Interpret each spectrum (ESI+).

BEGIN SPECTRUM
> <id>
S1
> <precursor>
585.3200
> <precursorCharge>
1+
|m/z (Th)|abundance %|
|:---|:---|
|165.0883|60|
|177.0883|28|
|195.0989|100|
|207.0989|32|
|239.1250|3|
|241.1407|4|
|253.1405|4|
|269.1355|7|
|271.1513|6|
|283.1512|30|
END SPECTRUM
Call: No confident formula. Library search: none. RT 10.0 min.

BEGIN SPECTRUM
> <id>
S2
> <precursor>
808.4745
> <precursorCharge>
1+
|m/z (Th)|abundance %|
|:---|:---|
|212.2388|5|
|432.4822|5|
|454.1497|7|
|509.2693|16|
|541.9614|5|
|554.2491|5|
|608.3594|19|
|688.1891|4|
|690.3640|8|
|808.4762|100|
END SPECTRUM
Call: No confident formula. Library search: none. RT 9.9 min.

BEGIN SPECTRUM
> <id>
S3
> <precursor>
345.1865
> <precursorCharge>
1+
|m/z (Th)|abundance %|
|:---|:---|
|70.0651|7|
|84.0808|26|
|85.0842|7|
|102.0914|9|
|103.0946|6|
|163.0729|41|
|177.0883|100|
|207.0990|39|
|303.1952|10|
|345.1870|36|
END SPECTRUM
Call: Fragments with one fitting formula: 102.0914 C5H12NO+, 84.0808 C5H10N+, 70.0651 C4H8N+. No confident formula. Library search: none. RT 10.0 min.

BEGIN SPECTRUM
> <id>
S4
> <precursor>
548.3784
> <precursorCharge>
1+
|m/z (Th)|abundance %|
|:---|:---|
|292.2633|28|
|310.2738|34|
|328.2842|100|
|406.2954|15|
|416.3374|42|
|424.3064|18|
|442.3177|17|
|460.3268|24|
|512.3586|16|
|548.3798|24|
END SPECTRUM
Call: C28H54NO9+; most likely C28H53NO9 as [M+H]+. No structure assigned. Estimated probability 0.83. RT 9.9 min.
Annotated peaks: 292.2633 C19H34NO+; 310.2738 C19H36NO2+; 328.2842 C19H38NO3+; 416.3374 C23H46NO5+; 442.3177 C24H44NO6+; 460.3268 C24H46NO7+ (loss of C4H8O2); 512.3586 C28H50NO7+ (loss of 2 H2O); 548.3798 C28H54NO9+ (precursor)

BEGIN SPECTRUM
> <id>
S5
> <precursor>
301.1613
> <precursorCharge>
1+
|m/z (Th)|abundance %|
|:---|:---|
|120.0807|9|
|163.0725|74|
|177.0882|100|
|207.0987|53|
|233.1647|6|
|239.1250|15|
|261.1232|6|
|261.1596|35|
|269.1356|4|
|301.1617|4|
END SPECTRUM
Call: No confident formula. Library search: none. RT 10.0 min.

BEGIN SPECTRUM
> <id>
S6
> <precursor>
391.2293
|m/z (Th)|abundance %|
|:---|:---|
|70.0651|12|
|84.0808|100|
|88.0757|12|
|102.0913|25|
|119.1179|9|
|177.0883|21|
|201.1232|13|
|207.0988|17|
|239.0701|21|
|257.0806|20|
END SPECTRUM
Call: [M+H]+ of C15H30N6O6, probably Hexa(methoxymethyl)melamine, COCN(COC)c1nc(N(COC)COC)nc(N(COC)COC)n1. Class: Organonitrogen compounds. This scan alone may not settle the call. Estimated probability 0.80. RT 10.1 min.
Annotated peaks: 70.0651 C4H8N+; 84.0808 C5H10N+; 88.0757 C4H10NO+; 102.0913 C5H12NO+; 119.1179 C5H15N2O+; 177.0883 C7H9N6+; 201.1232 C9H17N2O3+; 207.0988 C8H11N6O+
Structure candidates for C15H30N6O6 [M+H]+, most likely first: Hexa(methoxymethyl)melamine, COCN(COC)c1nc(N(COC)COC)nc(N(COC)COC)n1: 0.80; something else: 0.20

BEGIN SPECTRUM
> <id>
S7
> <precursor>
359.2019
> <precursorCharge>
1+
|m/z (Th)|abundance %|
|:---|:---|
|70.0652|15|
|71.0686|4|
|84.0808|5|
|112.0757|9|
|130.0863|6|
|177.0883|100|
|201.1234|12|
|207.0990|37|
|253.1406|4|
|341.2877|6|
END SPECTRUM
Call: Ion formula C14H27N6O5+; adduct and structure open. Class: Organonitrogen compounds. Estimated probability 0.97. RT 10.0 min.
Annotated peaks: 70.0652 C4H8N+; 84.0808 C5H10N+; 112.0757 C6H10NO+; 130.0863 C6H12NO2+; 177.0883 C7H9N6+; 201.1234 C9H17N2O3+; 253.1406 C10H17N6O2+
Structure candidates for C14H28N6O6 [M+H-H2O]+, most likely first: COCN(CO)c1nc(N(COC)COC)nc(N(COC)COC)n1: 0.30; something else: 0.70

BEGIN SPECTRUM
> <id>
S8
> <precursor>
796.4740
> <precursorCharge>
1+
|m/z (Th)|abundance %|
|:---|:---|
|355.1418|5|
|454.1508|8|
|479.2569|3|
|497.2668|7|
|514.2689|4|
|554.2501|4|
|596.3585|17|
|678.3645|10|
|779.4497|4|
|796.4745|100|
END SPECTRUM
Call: Mass differences fit NH3 to 779.4497. No confident formula. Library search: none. RT 10.1 min.

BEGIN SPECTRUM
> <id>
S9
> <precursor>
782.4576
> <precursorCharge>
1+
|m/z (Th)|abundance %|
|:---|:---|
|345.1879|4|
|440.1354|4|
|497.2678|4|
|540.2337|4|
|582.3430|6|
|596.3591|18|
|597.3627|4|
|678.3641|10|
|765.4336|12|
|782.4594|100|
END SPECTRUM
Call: Mass differences fit NH3 to 765.4336. No confident formula. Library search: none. RT 10.0 min.

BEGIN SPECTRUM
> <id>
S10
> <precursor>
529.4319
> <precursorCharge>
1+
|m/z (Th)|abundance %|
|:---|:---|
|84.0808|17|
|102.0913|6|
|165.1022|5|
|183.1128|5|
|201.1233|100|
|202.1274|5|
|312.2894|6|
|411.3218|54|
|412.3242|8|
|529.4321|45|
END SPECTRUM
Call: Fragments with one fitting formula: 165.1022 C9H13N2O+, 102.0913 C5H12NO+, 84.0808 C5H10N+. Ranked ion formulas (unconfirmed): C28H57N4O5+ 0.26. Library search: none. RT 9.8 min.

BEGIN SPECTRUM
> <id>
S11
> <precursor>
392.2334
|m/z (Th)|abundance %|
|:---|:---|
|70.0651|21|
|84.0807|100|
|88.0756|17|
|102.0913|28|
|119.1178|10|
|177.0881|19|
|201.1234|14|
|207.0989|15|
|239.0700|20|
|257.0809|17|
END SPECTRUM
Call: Fragments with one fitting formula: 119.1178 C5H15N2O+, 102.0913 C5H12NO+, 88.0756 C4H10NO+, 84.0807 C5H10N+, 70.0651 C4H8N+. No confident formula. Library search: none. RT 10.1 min.

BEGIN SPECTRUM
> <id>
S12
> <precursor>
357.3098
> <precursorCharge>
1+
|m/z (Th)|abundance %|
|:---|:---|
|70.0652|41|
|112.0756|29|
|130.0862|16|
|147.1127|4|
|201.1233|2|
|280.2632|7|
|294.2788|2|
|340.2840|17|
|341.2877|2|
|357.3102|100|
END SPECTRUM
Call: [M+H]+ of C20H40N2O3; a weak lead is 2,5-diaminopentanoic acid pentadecanoic acid, CCCCCCCCCCCCCCC(=O)NC(CCCN)C(=O)O or something close to it. Estimated probability 0.56. RT 9.9 min.
Annotated peaks: 70.0652 C4H8N+; 112.0756 C6H10NO+; 130.0862 C6H12NO2+; 147.1127 C6H15N2O2+; 201.1233 C9H17N2O3+; 280.2632 C18H34NO+ (loss of C2H7NO2); 294.2788 C19H36NO+ (loss of CH5NO2); 340.2840 C20H38NO3+ (loss of NH3); 357.3102 C20H41N2O3+ (precursor)

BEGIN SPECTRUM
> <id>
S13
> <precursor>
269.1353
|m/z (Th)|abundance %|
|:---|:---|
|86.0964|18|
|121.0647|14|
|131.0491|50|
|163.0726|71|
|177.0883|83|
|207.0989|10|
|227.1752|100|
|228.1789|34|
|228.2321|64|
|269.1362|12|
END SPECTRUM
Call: Fragments with one fitting formula: 86.0964 C5H12N+. No confident formula. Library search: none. RT 10.1 min.

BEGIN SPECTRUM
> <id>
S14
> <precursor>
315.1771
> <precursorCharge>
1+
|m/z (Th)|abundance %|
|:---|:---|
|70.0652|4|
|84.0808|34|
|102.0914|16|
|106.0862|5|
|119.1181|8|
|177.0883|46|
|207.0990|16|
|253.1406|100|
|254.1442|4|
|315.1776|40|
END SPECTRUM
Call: Fragments with one fitting formula: 119.1181 C5H15N2O+, 102.0914 C5H12NO+, 84.0808 C5H10N+. Ranked ion formulas (unconfirmed): C12H23N6O4+ 0.11. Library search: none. RT 10.0 min.

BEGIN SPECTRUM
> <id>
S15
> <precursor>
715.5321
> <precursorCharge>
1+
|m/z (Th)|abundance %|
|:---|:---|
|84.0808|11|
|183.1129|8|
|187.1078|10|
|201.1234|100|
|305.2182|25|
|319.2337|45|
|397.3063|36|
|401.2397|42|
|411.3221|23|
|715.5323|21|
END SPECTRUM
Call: [M+H]+ of C36H70N6O8; a weak lead is CCCCCCCCCCCCC(=O)N(O)CCCCCNC(=O)CCC(=O)N(O)CCCCCNC(=O)CCC(=O)N(O)CCCCCN or something close to it. Class: Fatty Acyls. Estimated probability 0.52. RT 9.9 min.
Annotated peaks: 84.0808 C5H10N+; 183.1129 C9H15N2O2+; 187.1078 C8H15N2O3+; 201.1234 C9H17N2O3+; 305.2182 C13H29N4O4+; 319.2337 C14H31N4O4+; 397.3063 C22H41N2O4+; 401.2397 C18H33N4O6+; 411.3221 C23H43N2O4+; 715.5323 C36H71N6O8+ (precursor)
Structure candidates for C36H70N6O8 [M+H]+, most likely first: CCCCCCCCCCCCC(=O)N(O)CCCCCNC(=O)CCC(=O)N(O)CCCCCNC(=O)CCC(=O)N(O)CCCCCN: 0.31; CC(C)CCCCCCCCCC(=O)N(O)CCCCCNC(=O)CCC(=O)N(O)CCCCCNC(=O)CCC(=O)N(O)CCCCCN: 0.29; something else: 0.40

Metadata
Source: Micromonospora chokoriensis
Instrument: Q Exactive
Study design: Micromonospora chokoriensis strains were grown on A1 agar and extracted to look for desferrioxamine and ferrioxamine siderophores.
Medium: A1 agar
Method: Q Exactive
Extract: Bligh and Dyer extraction, lower layer, methanol reconstituted
Study: Micromonospora DesFerrioxamines
Keywords: Micromonospora, Desferrioxamine, Ferrioxamine
